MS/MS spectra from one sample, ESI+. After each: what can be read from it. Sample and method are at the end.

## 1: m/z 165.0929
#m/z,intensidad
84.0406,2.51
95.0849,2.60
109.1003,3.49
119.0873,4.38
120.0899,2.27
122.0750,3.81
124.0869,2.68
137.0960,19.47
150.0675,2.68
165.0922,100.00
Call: Best ion formula, uncertain: C10H13O2+. A better scan would help confirm this. (p = 0.90). It comes off at 11.1 min.
Peaks: m/z 95.0849 C7H11+ (C3H2O2 lost); m/z 109.1003 C8H13+ (C2O2 lost); m/z 119.0873 C9H11+ (CH2O2 lost); m/z 137.0960 C9H13O+ (CO lost); m/z 165.0922 precursor

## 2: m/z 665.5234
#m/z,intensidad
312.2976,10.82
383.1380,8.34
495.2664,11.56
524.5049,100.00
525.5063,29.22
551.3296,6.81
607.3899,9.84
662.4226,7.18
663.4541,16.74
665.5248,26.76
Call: Ion C35H74N2O7P+, likely [M+H]+ of C35H73N2O7P; structure open. (p = 0.81). It comes off at 11.1 min.
Peaks: m/z 524.5049 C33H66NO3+; m/z 665.5248 precursor

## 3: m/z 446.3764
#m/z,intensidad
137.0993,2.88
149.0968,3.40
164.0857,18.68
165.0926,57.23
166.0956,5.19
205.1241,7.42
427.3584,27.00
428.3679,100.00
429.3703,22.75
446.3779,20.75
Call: Best ion formula, uncertain: C29H49O3+. What was isolated is the M+1 isotope of that ion. (p = 0.57). It comes off at 11.1 min.

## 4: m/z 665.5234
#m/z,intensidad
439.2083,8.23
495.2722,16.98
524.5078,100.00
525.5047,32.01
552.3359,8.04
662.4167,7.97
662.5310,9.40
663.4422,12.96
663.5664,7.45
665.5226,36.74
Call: Ion C35H74N2O7P+, likely [M+H]+ of C35H73N2O7P; structure open. Likely class: Organic phosphoric acids and derivatives. A better scan would help confirm this. (p = 0.79). It comes off at 11.1 min.
Peaks: m/z 524.5078 C33H66NO3+; m/z 525.5047 C32H65N2O3+; m/z 665.5226 precursor

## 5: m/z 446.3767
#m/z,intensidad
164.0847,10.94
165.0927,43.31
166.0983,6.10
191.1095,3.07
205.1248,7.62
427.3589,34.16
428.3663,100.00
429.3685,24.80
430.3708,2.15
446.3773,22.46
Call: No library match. Tentative formulas, best first: C27H48N3O2+ (85% of fragment height); C25H53NO3P+ (85% of fragment height). If right, neutral C27H47N3O2, [M+H]+. If C27H48N3O2+: main product ions: 428.3663 C27H46N3O+, 205.1248 C13H17O2+, 165.0927 C10H13O2+. Mass differences fit H2O to 428.3663. It comes off at 11.1 min.

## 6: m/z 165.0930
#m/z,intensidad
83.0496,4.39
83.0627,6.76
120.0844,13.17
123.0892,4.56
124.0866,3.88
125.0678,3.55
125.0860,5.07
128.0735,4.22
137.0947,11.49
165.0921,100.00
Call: Ion C10H13O2+, likely [M+H]+ of C10H12O2; structure open. It comes off at 11.1 min.

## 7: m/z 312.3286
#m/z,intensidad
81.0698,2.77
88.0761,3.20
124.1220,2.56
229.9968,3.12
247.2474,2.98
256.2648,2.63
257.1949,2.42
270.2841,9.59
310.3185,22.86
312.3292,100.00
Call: Best ion formula, uncertain: C20H42NO+. A better scan would help confirm this. It comes off at 11.1 min.

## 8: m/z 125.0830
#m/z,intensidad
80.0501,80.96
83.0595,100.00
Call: Ion C5H9N4+, likely [M+H]+ of C5H8N4; structure open. (p = 0.75). It comes off at 11.2 min.
Peaks: m/z 83.0595 C4H7N2+ (CH2N2 lost)

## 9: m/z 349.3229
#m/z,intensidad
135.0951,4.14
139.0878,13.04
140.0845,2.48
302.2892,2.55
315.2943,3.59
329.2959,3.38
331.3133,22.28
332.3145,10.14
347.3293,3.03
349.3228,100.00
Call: Best ion formula, uncertain: C22H41N2O+. (p = 0.59). It comes off at 11.2 min.
Ranked candidates for C22H40N2O [M+H]+: 1-(2-heptadec-2-enyl-1H-imidazol-5-yl)ethanol, CCCCCCCCCCCCCCC=CCc1ncc(C(C)O)[nH]1 0.07; 1-(2-heptadec-1-enyl-1H-imidazol-5-yl)ethanol, CCCCCCCCCCCCCCCC=Cc1ncc(C(C)O)[nH]1 0.06; 2-(2-heptadec-1-enyl-1H-imidazol-5-yl)ethanol, CCCCCCCCCCCCCCCC=Cc1ncc(CCO)[nH]1 0.05; something else 0.82
Peaks: m/z 139.0878 C7H11N2O+; m/z 302.2892 C21H36N+ (CH5NO lost); m/z 331.3133 C22H39N2+ (H2O lost); m/z 349.3228 precursor

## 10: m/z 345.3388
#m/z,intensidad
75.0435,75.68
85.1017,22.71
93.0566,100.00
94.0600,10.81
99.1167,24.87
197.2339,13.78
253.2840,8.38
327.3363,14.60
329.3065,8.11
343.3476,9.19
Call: Tentatively the lipid MG O-18:0 (C21H44O3, [M+H]+). (p = 0.65). It comes off at 11.2 min.
Peaks: m/z 75.0435 C3H7O2+; m/z 85.1017 C6H13+; m/z 93.0566 C3H9O3+; m/z 99.1167 C7H15+; m/z 329.3065 C20H41O3+ (CH4 lost)

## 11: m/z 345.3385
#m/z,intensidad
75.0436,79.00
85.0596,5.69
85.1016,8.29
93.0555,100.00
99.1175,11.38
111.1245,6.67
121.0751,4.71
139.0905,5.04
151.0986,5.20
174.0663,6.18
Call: Likely the lipid MG O-18:0 (C21H44O3, [M+H]+). (p = 0.82). It comes off at 11.2 min.
Peaks: m/z 75.0436 C3H7O2+; m/z 85.1016 C6H13+; m/z 93.0555 C3H9O3+; m/z 99.1175 C7H15+

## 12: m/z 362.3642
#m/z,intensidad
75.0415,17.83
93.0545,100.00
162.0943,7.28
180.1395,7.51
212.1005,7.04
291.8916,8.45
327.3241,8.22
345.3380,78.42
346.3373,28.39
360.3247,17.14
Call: Best ion formula, uncertain: C21H48NO3+. (p = 0.68). It comes off at 11.2 min.
Peaks: m/z 93.0545 C3H9O3+; m/z 345.3380 C21H45O3+ (NH3 lost); m/z 346.3373 C20H44NO3+ (CH4 lost)

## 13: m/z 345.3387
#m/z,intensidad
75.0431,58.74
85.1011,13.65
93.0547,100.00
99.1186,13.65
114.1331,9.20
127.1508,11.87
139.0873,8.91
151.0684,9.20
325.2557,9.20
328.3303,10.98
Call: Likely the lipid MG O-18:0 (C21H44O3, [M+H]+). (p = 0.77). It comes off at 11.2 min.
Peaks: m/z 75.0431 C3H7O2+; m/z 85.1011 C6H13+; m/z 93.0547 C3H9O3+; m/z 99.1186 C7H15+; m/z 127.1508 C9H19+

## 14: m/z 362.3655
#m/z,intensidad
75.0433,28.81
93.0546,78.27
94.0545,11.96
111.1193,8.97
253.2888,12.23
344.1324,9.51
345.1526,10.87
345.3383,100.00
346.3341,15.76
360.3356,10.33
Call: Best ion formula, uncertain: C21H48NO3+. (p = 0.68). It comes off at 11.2 min.
Peaks: m/z 75.0433 C3H7O2+; m/z 93.0546 C3H9O3+; m/z 111.1193 C8H15+; m/z 253.2888 C18H37+; m/z 345.3383 C21H45O3+ (NH3 lost); m/z 346.3341 C20H44NO3+ (CH4 lost)

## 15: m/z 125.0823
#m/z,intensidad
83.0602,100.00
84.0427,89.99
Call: Ion C5H9N4+, likely [M+H]+ of C5H8N4; structure open. A better scan would help confirm this. (p = 0.78). It comes off at 11.2 min.
Ranked candidates for C5H8N4 [M+H]+: N-prop-2-enyl-2H-triazol-4-amine, C=CCNc1cn[nH]n1 0.10; 3-prop-2-enyl-2H-tetrazine, C=CCN1N=CC=NN1 0.03; 5,6-dimethyl-1,2,4-triazin-3-amine, Cc1nnc(N)nc1C 0.03; something else 0.84
Peaks: m/z 83.0602 C4H7N2+ (CH2N2 lost)

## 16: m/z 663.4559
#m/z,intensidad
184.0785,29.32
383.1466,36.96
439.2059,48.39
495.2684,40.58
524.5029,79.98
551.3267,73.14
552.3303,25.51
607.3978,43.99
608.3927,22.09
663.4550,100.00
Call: Ion C42H64O4P+, likely [M+H]+ of C42H63O4P; structure open. It comes off at 11.3 min.

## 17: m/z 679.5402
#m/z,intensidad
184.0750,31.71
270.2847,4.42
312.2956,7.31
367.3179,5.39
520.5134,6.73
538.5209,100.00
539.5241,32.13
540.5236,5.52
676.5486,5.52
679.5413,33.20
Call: Best ion formula, uncertain: C36H76N2O7P+. (p = 0.52). It comes off at 11.3 min.
Peaks: m/z 520.5134 C34H66NO2+; m/z 538.5209 C34H68NO3+; m/z 679.5413 precursor

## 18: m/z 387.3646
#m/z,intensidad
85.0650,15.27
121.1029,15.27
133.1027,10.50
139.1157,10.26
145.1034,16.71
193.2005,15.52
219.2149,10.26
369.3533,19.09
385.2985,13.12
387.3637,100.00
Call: Best ion formula, uncertain: C27H47O+. It comes off at 11.4 min.

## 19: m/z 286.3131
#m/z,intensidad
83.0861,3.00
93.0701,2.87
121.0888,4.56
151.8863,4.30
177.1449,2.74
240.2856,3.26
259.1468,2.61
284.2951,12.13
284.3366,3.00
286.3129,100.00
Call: Best ion formula, uncertain: C18H40NO+. A better scan would help confirm this. It comes off at 11.4 min.

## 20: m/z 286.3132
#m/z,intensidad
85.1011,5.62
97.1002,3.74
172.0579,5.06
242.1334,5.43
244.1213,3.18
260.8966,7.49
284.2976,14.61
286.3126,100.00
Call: Best ion formula, uncertain: C18H40NO+. A better scan would help confirm this. It comes off at 11.4 min.

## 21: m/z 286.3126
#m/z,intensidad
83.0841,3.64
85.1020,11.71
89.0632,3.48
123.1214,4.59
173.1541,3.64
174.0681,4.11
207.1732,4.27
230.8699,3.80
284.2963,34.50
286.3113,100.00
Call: Best ion formula, uncertain: C18H40NO+. It comes off at 11.4 min.

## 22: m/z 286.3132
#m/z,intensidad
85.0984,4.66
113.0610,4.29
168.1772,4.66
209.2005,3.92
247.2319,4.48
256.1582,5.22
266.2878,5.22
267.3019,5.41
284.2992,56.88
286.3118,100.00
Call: The ion is C18H40NO+. A better scan would help confirm this. It comes off at 11.4 min.

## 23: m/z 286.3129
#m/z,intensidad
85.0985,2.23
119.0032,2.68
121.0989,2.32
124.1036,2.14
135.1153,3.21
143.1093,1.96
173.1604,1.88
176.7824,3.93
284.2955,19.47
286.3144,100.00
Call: The ion is C18H40NO+. A better scan would help confirm this. It comes off at 11.5 min.

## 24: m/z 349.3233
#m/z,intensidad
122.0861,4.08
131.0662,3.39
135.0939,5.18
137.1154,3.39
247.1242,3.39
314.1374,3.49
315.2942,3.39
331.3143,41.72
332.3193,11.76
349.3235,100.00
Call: Best ion formula, uncertain: C22H41N2O+. (p = 0.57). It comes off at 11.5 min.
Peaks: m/z 135.0939 C8H11N2+; m/z 331.3143 C22H39N2+ (H2O lost); m/z 349.3235 precursor

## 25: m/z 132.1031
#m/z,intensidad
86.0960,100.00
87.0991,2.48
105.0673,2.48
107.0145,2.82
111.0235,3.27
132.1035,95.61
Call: [M+H]+ of C6H13NO2; a weak lead is Leucine, CC(C)CC(N)C(=O)O or something close to it. Likely class: Carboxylic acids and derivatives. (p = 0.64). It comes off at 11.5 min.
Ranked candidates for C6H13NO2 [M+H]+: Leucine, CC(C)CC(N)C(=O)O 0.64; Isoleucine, CCC(C)C(N)C(=O)O 0.06; something else 0.30
Peaks: m/z 86.0960 C5H12N+ (CH2O2 lost); m/z 132.1035 precursor

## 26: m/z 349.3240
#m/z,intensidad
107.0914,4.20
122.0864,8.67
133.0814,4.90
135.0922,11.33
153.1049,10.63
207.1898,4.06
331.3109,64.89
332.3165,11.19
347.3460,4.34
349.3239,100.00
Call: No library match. Tentative formulas, best first: C22H41N2O+ (35% of fragment height). If right, neutral C22H40N2O, [M+H]+. If C22H41N2O+: fragments: 331.3109 C22H39N2+, 153.1049 C8H13N2O+, 135.0922 C8H11N2+. It comes off at 11.5 min.

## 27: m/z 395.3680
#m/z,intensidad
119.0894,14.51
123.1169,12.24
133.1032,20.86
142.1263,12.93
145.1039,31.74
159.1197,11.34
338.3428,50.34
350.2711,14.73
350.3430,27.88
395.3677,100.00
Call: Best ion formula, uncertain: C29H47+. A better scan would help confirm this. It comes off at 11.5 min.

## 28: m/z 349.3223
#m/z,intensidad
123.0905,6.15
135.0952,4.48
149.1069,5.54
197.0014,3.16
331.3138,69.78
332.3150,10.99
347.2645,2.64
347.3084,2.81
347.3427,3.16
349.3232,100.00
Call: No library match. Tentative formulas, best first: C22H41N2O+ (40% of fragment height). If right, neutral C22H40N2O, [M+H]+. If C22H41N2O+: main product ions: 331.3138 C22H39N2+, 149.1069 C9H13N2+. Mass differences fit H2O to 331.3138. It comes off at 11.5 min.

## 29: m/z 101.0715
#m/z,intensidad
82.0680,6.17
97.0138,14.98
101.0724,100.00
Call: Best ion formula, uncertain: C4H9N2O+. It comes off at 11.6 min.

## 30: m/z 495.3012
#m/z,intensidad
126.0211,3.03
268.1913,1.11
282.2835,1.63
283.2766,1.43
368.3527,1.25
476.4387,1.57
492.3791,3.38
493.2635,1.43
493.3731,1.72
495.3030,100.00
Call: The ion is C29H45NaO3P+. Another ion of the same compound would help confirm this. It comes off at 11.6 min.

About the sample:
Organism or sample type: Mus musculus
Acquired on: maXis
Preparation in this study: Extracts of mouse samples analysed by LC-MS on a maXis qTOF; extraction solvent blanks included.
This injection: genotype: Cd8a knockout; model: MUP-uPA
Data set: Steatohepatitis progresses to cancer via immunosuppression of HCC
Tags: HCC, NAFLD, NASH
